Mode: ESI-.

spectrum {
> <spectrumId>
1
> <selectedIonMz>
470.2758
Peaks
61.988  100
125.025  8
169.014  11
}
Tentative formulas, best first: C24H40NO8- (score 0.88, explains 86%). If C24H40NO8-: peaks explained: 169.014 C7H5O5-, 125.025 C6H5O3-. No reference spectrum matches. CE 27.5.

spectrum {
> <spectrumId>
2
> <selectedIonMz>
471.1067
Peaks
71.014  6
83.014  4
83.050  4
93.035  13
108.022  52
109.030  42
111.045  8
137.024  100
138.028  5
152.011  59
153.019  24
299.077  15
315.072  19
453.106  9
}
Low-mass fragments fit 111.045 C6H7O2-, 109.030 C6H5O2-, 93.035 C6H5O-, 71.014 C3H3O2-. Tentative formulas, best first: C14H25N4O10P2- (score 0.10, explains 96%); C21H24ClO10- (score 0.08, explains 88%). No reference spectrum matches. CE 27.5.

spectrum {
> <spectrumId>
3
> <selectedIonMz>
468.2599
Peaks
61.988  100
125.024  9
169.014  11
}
Tentative formulas, best first: C24H38NO8- (score 0.87, explains 100%). If C24H38NO8-: assigned ions: 169.014 C7H5O5-, 125.024 C6H5O3-. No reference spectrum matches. CE 27.5.

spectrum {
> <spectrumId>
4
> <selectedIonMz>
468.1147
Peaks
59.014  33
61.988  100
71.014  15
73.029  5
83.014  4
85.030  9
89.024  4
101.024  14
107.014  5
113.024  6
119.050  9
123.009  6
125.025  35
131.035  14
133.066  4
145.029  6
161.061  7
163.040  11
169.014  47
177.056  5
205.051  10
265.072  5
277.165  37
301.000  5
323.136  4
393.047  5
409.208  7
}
Low-mass fragments fit 131.035 C5H7O4-, 125.025 C6H5O3-, 113.024 C5H5O3-, 101.024 C4H5O3-, 85.030 C4H5O2-, 71.014 C3H3O2-, 59.014 C2H3O2-. No formula scored well. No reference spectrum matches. CE 27.5.

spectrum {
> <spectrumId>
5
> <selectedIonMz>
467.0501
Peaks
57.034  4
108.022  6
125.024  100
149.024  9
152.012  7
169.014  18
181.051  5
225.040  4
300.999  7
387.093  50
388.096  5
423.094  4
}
Neutral losses: SO3 to 387.093. Tentative formulas, best first: C16H19O14S- (score 0.65, explains 80%). The first would be C16H20O14S as [M-H]-. If C16H19O14S-: fragments: 387.093 C16H19O11-, 225.040 C10H9O6-, 181.051 C9H9O4-, 169.014 C7H5O5-, 149.024 C8H5O3-, 125.024 C6H5O3-, 57.034 C3H5O-. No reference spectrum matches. CE 27.5.

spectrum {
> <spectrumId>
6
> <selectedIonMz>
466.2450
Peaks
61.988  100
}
Ion formula probably C24H36NO8-. Confidence 0.74. CE 27.5.

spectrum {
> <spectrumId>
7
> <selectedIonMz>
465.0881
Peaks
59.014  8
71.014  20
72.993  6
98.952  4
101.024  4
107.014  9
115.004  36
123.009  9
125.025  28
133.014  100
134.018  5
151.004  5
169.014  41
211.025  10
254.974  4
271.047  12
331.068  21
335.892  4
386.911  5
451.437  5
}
Ion formula probably C17H21O15-. Confidence 0.77. CE 27.5.
Peak assignments: 59.014: C2H3O2-; 71.014: C3H3O2-; 72.993: C2HO3-; 101.024: C4H5O3-; 115.004: C4H3O4-; 125.025: C6H5O3-; 133.014: C4H5O5-; 169.014: C7H5O5-; 211.025: C9H7O6-; 271.047: C11H11O8-; 331.068: C13H15O10-

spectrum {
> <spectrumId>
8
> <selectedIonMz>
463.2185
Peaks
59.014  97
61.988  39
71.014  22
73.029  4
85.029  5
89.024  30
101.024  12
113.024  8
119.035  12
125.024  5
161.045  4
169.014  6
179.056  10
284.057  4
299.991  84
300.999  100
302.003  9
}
Composition C21H35O11-; not identified further. CE 27.5.

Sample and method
Study organism: Toxicodendron succedaneum
Mass spectrometer: Q Exactive
Dataset: Reference metabolome of Toxicodendron succedaneum, several tissues, redundant spectra removed
